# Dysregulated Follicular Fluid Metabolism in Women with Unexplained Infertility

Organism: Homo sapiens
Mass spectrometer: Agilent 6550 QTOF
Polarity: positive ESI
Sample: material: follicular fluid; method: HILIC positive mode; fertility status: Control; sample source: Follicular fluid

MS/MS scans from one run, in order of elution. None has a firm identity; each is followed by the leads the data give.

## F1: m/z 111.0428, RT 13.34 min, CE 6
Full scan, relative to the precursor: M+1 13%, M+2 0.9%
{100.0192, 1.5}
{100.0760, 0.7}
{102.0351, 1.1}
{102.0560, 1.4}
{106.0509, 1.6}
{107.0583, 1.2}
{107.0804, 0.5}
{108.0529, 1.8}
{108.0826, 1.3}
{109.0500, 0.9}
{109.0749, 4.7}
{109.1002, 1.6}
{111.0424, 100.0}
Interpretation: Tentative composition C6H7O2+. Possibly formed in the source.

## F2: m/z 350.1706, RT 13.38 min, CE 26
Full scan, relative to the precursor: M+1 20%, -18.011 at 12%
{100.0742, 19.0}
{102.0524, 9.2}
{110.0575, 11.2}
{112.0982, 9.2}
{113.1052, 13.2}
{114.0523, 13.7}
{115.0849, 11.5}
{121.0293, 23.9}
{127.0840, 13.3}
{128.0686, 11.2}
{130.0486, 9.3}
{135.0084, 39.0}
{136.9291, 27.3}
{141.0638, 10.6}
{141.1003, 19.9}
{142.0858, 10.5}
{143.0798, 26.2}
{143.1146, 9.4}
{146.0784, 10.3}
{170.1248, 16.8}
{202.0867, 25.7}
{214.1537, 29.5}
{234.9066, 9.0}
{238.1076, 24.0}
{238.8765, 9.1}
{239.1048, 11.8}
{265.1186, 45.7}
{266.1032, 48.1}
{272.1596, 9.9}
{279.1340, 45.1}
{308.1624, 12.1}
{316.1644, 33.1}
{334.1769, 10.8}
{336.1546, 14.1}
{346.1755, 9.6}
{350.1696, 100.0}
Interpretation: Fragments with one fitting formula: 143.0798 C6H11N2O2+, 142.0858 C7H12NO2+, 141.0638 C6H9N2O2+, 130.0486 C5H8NO3+, 115.0849 C5H11N2O+.

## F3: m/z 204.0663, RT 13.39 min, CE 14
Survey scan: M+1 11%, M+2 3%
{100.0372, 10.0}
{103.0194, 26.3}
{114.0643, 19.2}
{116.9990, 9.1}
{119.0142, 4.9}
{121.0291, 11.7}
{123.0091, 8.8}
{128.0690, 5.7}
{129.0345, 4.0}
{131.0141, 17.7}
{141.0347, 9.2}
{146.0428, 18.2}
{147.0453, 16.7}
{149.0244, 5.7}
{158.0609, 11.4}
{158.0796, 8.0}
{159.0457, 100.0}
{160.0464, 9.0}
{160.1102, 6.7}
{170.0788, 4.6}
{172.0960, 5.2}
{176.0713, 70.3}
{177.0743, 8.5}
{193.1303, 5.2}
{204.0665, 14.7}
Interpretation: Mass differences fit CO to 176.0713, CH3NO to 159.0457, CH2O2 to 158.0609. Fragments with one fitting formula: 172.0960 C8H14NO3+.

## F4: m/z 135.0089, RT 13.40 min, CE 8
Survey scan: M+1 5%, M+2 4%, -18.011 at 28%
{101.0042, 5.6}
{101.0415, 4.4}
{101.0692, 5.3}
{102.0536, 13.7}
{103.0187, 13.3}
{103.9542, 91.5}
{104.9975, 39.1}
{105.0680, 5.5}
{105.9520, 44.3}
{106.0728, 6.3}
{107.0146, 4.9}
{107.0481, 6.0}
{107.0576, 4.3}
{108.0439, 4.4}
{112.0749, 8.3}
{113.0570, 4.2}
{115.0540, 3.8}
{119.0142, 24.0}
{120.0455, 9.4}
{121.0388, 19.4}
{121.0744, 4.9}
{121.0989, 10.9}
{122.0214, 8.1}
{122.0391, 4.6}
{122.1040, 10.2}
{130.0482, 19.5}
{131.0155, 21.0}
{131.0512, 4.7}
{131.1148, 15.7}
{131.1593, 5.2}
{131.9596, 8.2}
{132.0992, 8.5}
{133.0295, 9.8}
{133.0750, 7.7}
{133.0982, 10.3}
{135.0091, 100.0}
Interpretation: Mass differences fit CH2O to 104.9975.

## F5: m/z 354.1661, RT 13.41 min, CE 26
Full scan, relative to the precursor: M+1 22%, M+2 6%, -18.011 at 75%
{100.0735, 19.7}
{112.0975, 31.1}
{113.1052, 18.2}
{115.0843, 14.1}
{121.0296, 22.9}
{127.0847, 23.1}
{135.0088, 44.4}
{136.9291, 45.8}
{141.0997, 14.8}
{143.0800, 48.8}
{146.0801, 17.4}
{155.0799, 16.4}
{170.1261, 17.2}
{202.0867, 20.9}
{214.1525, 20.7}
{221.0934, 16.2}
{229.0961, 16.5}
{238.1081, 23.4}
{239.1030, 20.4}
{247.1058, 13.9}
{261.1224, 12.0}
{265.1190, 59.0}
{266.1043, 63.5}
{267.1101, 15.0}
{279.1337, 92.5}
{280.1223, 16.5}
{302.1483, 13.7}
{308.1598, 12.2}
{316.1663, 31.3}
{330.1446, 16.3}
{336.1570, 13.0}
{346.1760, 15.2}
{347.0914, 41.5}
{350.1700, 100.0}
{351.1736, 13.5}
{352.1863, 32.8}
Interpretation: Mass differences fit CH2O2 to 308.1598, C2H5NO2 to 279.1337. Fragments with one fitting formula: 146.0801 C6H12NO3+, 143.0800 C6H11N2O2+.

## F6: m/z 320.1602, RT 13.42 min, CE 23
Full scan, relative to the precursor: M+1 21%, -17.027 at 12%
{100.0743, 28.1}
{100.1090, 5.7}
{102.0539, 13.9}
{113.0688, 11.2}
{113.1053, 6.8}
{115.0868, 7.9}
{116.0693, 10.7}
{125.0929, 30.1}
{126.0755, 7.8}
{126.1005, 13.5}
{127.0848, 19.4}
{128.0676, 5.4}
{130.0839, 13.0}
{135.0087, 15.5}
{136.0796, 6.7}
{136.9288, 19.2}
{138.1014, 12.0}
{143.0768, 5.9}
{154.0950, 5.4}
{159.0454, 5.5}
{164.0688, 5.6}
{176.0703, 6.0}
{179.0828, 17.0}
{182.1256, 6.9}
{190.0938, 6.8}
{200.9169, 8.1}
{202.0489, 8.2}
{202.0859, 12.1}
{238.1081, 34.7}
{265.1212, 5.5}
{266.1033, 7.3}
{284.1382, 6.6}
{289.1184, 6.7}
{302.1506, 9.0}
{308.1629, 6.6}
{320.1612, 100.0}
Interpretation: Mass differences fit H2O to 302.1506, CH5N to 289.1184, 2 H2O to 284.1382. Fragments with one fitting formula: 116.0693 C5H10NO2+, 102.0539 C4H8NO2+.

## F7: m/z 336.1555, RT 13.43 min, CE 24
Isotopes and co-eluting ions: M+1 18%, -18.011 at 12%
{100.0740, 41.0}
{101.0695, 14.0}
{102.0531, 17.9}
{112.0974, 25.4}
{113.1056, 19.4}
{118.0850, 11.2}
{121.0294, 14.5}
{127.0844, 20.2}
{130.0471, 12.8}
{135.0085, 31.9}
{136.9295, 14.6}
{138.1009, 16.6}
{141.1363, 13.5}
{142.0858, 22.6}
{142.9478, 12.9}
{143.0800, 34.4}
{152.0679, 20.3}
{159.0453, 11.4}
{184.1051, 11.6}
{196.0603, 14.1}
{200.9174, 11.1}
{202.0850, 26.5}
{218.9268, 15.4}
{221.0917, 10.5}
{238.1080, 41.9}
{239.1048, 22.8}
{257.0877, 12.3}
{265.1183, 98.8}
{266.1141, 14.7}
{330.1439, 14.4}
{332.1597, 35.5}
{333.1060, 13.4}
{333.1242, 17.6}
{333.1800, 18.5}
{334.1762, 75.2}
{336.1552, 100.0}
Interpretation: Fragments with one fitting formula: 143.0800 C6H11N2O2+, 142.0858 C7H12NO2+, 138.1009 C7H12N3+, 118.0850 C5H12NO2+, 113.1056 C6H13N2+, 101.0695 C4H9N2O+.

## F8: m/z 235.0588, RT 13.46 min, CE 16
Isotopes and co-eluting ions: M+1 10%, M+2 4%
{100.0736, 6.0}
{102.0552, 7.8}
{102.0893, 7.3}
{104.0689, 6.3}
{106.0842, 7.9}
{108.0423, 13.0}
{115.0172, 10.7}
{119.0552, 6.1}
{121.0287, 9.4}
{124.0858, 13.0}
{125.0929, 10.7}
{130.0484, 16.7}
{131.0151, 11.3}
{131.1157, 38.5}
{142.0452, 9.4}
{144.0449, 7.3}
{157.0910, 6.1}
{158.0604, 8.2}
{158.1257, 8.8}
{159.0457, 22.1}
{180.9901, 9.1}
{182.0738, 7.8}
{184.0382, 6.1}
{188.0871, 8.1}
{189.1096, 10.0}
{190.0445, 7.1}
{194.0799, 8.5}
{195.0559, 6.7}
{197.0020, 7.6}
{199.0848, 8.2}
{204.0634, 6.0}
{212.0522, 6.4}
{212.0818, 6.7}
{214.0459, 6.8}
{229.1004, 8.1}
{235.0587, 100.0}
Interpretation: Fragments with one fitting formula: 130.0484 C5H8NO3+, 104.0689 C4H10NO2+.
